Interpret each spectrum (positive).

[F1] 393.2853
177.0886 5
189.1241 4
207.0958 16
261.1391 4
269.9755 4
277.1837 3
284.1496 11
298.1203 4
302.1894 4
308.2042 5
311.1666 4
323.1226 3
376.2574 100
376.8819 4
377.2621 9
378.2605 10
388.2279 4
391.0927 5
Tentatively CC(C)(C)C(=O)Nc1cc(NC(=O)C(C)(C)C)cc(NC(=O)C(C)(C)C)c1 (C21H33N3O3, [M+NH4]+). Class: Benzene and substituted derivatives. A better scan would help confirm this. Elutes at 5.0 min.
Candidates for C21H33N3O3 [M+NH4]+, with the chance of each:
CC(C)(C)C(=O)Nc1cc(NC(=O)C(C)(C)C)cc(NC(=O)C(C)(C)C)c1 (58%)
N-[3,5-bis(2-methylbutanoylamino)phenyl]-2-methylbutanamide, CCC(C)C(=O)Nc1cc(NC(=O)C(C)CC)cc(NC(=O)C(C)CC)c1 (4%)
none of these (38%)
Assigned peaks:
376.2574 = C21H34N3O3+

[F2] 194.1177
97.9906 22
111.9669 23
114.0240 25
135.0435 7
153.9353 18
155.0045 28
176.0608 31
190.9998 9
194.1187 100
Best ion formula, uncertain: C11H16NO2+. Elutes at 5.0 min.

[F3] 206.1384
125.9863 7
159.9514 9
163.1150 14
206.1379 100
Best ion formula, uncertain: C9H20NO4+. A better scan would help confirm this. Elutes at 5.0 min.

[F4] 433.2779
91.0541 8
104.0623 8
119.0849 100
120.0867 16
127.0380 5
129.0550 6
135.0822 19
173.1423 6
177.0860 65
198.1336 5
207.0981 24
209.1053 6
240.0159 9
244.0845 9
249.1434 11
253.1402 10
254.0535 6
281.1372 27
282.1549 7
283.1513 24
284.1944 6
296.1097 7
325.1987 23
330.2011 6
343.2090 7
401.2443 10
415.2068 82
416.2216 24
Low-mass fragments fit 129.0550 C6H9O3+, 119.0849 C9H11+, 91.0541 C7H7+. No confident formula. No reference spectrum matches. Elutes at 5.2 min.

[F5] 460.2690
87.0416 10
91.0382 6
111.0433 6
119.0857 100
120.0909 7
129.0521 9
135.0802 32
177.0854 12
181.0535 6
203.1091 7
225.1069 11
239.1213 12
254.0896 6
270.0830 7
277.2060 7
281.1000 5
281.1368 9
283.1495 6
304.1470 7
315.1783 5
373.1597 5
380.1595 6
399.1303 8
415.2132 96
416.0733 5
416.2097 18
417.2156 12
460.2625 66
Low-mass fragments fit 119.0857 C9H11+, 91.0382 C3H7O3+. No confident formula. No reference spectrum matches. Elutes at 5.2 min.

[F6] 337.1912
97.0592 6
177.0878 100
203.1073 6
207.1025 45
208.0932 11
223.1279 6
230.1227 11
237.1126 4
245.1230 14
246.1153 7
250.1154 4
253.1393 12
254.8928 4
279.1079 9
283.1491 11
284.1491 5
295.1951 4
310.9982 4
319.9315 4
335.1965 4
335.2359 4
Best ion formula, uncertain: C21H25N2O2+. A better scan would help confirm this. Some main peaks are unassigned, so the spectrum may be mixed. Elutes at 5.2 min.

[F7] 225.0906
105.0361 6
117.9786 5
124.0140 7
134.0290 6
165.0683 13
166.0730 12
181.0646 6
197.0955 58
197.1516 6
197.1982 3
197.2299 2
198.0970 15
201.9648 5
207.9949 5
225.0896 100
Ion C15H13O2+, likely [M+H]+ of C15H12O2; structure open. Elutes at 5.2 min.
Candidates, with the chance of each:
Fenoprofen, CC(C(=O)O)c1cccc(Oc2ccccc2)c1 as [M+H-H2O]+ (9%)
4-(6-methoxynaphthalen-2-yl)but-3-ynal, COc1ccc2cc(C#CCC=O)ccc2c1 as [M+H]+ (3%)
none of these (88%)
Assigned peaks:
181.0646 = C13H9O+
197.0955 = C14H13O+
225.0896 = C15H13O2+ precursor

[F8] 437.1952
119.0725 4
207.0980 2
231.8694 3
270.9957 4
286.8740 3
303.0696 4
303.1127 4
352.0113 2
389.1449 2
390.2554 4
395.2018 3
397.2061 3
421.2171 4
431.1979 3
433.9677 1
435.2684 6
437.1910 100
Best ion formula, uncertain: C24H30NaO6+. Another ion of the same compound would help confirm this. Elutes at 5.2 min.

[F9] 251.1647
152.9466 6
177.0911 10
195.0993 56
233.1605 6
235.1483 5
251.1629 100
Composition C15H23O3+; not identified further. A better scan would help confirm this. Elutes at 5.2 min.

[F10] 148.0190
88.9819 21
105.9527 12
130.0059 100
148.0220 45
Reads as inorganic or metal-containing ion. A better scan would help confirm this. Elutes at 5.4 min.

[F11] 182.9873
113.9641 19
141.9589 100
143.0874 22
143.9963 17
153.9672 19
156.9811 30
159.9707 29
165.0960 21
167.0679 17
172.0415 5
Best ion formula, uncertain: C9H4NaOS+. Some main peaks are unassigned, so the spectrum may be mixed. Elutes at 5.4 min.

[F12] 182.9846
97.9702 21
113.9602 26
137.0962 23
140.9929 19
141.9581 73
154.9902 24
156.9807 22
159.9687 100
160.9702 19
Reads as inorganic or metal-containing ion. Elutes at 5.4 min.

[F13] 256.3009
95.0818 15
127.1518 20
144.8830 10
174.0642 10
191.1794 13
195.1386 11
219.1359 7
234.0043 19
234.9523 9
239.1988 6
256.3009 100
Best ion formula, uncertain: C17H38N+. A better scan would help confirm this. Elutes at 5.5 min.

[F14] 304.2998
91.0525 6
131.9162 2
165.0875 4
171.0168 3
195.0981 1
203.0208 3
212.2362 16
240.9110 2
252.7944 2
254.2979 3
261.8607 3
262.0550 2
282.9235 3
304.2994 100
Composition C21H38N+; not identified further. Elutes at 5.5 min.

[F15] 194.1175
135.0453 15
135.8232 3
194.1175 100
Best ion formula, uncertain: C11H16NO2+. A better scan would help confirm this. Elutes at 5.7 min.

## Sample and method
Source: Homo sapiens
MS platform: maXis
Run details: dentition stage: Mixed; method: C18 reverse phase, ESI positive, maXis; material: saliva; extract: methanol-water (4:1); clinical group: healthy, caries free
Dataset: Children Saliva
Repository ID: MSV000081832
